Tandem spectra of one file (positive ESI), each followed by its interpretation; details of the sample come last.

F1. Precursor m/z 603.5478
strong (>30%): 98.9839 [H4O4P+]
medium (5-30%): 352.2717 100.9883 147.1066
weak (<5%): 479.3369 492.2658 158.0144 401.6536 154.9133
Which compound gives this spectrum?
Best ion formula, uncertain: C36H76O4P+. Class: Organic phosphoric acids and derivatives. (p = 0.83). Retention time: 918 s.
Candidates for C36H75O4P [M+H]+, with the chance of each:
  Distearyl phosphate, CCCCCCCCCCCCCCCCCCOP(=O)(O)OCCCCCCCCCCCCCCCCCC, p=11%
  something else, p=89%

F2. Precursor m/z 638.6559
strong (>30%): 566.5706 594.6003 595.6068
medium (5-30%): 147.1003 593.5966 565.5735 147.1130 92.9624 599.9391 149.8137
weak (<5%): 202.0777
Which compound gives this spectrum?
Likely inorganic or metal-containing ion. (p = 0.80). Retention time: 918 s.

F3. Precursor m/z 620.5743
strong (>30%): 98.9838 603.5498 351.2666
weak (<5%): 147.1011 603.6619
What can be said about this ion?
Ion C36H79NO4P+, likely [M+NH4]+ of C36H75O4P; structure open. Retention time: 919 s.

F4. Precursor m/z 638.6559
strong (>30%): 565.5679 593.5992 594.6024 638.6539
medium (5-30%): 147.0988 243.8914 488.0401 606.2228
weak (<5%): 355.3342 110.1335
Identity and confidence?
Likely inorganic or metal-containing ion. (p = 0.80). Retention time: 919 s.

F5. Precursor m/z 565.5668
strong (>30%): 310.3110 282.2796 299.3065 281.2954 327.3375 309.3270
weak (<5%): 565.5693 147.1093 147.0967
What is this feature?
Composition C36H73N2O2+; not identified further. Retention time: 920 s.

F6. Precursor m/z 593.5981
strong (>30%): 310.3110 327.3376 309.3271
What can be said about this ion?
Composition C38H77N2O2+; not identified further. Retention time: 920 s.

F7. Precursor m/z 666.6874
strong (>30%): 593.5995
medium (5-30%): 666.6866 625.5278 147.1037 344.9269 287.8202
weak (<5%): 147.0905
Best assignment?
Likely inorganic or metal-containing ion. (p = 0.80). Retention time: 920 s.

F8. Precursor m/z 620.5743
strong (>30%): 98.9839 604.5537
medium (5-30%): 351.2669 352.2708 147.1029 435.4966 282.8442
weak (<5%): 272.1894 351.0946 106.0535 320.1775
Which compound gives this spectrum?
Likely inorganic or metal-containing ion. (p = 0.80). Retention time: 920 s.

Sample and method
Instrument: Orbitrap ID-X
Study design: Lipidomics of the yeast Komagataella phaffii by reverse-phase LC-MS/MS and MSn on an Orbitrap ID-X. The data set serves lipid annotation using MS3 fragmentation; no experimental groups are compared.
Sample metadata: run type: pooled QC; method: reverse phase, positive mode, MS/MS without DDA, Orbitrap ID-X
Dataset: Komagataella phaffii lipids RP IDX
